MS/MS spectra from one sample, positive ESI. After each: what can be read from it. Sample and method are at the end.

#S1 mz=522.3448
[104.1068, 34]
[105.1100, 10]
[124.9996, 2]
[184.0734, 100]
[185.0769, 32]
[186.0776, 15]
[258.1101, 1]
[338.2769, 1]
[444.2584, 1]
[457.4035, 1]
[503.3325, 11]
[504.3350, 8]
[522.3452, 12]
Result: Probably LPC 18:2, C26H50NO7P, as [M+H]+. The selected precursor is its M+2 isotope peak. Estimated probability 0.77. RT 6.7 min.

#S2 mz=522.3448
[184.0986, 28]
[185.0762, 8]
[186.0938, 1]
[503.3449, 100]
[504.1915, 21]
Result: Ion formula probably C26H51NO7P+. The selected precursor is its M+2 isotope peak. RT 6.7 min.

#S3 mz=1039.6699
[104.1068, 54] C5H14NO+
[105.1100, 1]
[124.9998, 3]
[184.0734, 100] C5H15NO4P+
[185.0769, 2]
[258.1102, 3]
[337.2739, 2]
[502.3295, 19]
[503.3330, 3]
[520.3398, 93]
[521.3423, 13]
[534.3552, 1]
Result: Ion formula probably C52H101N2O14P2+. Estimated probability 0.84. RT 6.8 min.

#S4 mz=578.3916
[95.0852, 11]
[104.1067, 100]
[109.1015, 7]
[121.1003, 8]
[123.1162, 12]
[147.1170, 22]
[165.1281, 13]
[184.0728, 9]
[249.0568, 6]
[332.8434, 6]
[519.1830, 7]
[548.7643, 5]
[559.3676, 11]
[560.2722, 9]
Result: Small ions: 147.1170 C11H15+, 123.1162 C9H15+, 109.1015 C8H13+, 104.1067 C5H14NO+, 95.0852 C7H11+. RT 6.8 min.

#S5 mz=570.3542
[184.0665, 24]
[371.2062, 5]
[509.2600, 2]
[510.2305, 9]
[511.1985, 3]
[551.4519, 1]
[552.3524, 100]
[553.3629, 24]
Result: Ion formula probably C30H53NO7P+. Much of the strong signal is not assigned to this ion. RT 6.9 min.

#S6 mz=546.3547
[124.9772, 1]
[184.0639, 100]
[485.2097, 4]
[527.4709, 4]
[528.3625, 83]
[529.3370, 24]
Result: Ion formula probably C28H53NO7P+. This scan alone may not settle the call. Much of the strong signal is not assigned to this ion. RT 7.0 min.

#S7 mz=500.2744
[120.9660, 3]
[145.9978, 2]
[164.0083, 2]
[176.9922, 1]
[195.0029, 2]
[337.2738, 8] C21H37O3+
[359.2556, 2]
[377.2659, 2]
[439.2218, 14] C21H37NaO6P+ (C2H7NO lost)
[457.2324, 100] C21H39NaO7P+ (C2H5N lost)
Result: Tentatively the lipid LPE 18:2 (C23H44NO7P, [M+Na]+). Estimated probability 0.53. RT 7.0 min.

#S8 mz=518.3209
[104.1068, 2]
[146.9818, 100] C2H5NaO4P+
[239.2371, 1]
[257.2478, 2]
[313.2739, 74] C19H37O3+
[314.2787, 1]
[335.2558, 4]
[459.2485, 99] C21H41NaO7P+ (C3H9N lost)
[460.2508, 2]
[518.3220, 21] precursor
Result: Tentatively the lipid LPC 16:0 (C24H50NO7P, [M+Na]+). Estimated probability 0.64. RT 7.1 min.

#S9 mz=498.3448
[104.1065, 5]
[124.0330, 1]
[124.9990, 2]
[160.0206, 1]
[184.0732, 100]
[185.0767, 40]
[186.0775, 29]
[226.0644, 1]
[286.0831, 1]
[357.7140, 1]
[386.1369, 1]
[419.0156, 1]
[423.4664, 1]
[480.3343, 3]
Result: Ion formula probably C24H51NO7P+. The selected precursor is its M+2 isotope peak. Estimated probability 0.73. RT 7.2 min.

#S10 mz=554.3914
[104.1068, 100] C5H14NO+
[133.0851, 13]
[163.0146, 14]
[184.0733, 18] C5H15NO4P+
[240.0987, 25]
[242.0199, 11]
[255.2318, 58] C16H31O2+
[260.0271, 12]
[357.3252, 7] C24H41N2+
[462.2821, 15]
[494.2743, 22]
[498.2307, 14]
[532.3500, 7]
[536.2779, 14]
Result: Ion formula probably C26H57N3O7P+. This scan alone may not settle the call. Estimated probability 0.70. RT 7.2 min.

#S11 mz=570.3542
[184.0394, 18] C11H6NO2+
[371.1882, 10]
[509.3243, 3]
[510.2932, 22]
[511.3194, 7] C28H48O6P+ (C2H5NO lost)
[534.2437, 2]
[535.4312, 1]
[552.3212, 100] C30H49O7P+•
[553.4000, 83]
Result: Probably LPC 22:5, C30H52NO7P, as [M+H]+. This scan alone may not settle the call. Estimated probability 0.85. RT 7.3 min.

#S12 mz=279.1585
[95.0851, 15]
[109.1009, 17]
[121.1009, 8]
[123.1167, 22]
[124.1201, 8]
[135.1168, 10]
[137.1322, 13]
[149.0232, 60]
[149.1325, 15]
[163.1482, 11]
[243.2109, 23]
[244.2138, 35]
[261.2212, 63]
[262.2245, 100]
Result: C16H23O4+; most likely C16H22O4 as [M+H]+. No structure assigned. RT 7.3 min.

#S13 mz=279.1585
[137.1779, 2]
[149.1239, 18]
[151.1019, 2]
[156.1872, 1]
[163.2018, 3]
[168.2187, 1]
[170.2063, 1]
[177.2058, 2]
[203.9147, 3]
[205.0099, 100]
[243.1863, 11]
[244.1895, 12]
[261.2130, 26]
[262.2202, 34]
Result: The ion is C16H23O4+. This scan alone may not settle the call. Much of the strong signal is not assigned to this ion. RT 7.3 min.

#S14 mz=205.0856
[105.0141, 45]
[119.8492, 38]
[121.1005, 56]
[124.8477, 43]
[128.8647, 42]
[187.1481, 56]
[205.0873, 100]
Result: Ion formula probably C12H13O3+. This scan alone may not settle the call. RT 7.3 min.

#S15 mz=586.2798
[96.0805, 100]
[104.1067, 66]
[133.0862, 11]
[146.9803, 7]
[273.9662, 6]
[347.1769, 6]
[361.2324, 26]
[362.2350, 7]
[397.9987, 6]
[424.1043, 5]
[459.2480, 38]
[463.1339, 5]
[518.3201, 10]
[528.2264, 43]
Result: Small ions: 133.0862 C6H13O3+, 104.1067 C5H14NO+, 96.0805 C6H10N+. RT 7.4 min.

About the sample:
Organism: Homo sapiens
Sample: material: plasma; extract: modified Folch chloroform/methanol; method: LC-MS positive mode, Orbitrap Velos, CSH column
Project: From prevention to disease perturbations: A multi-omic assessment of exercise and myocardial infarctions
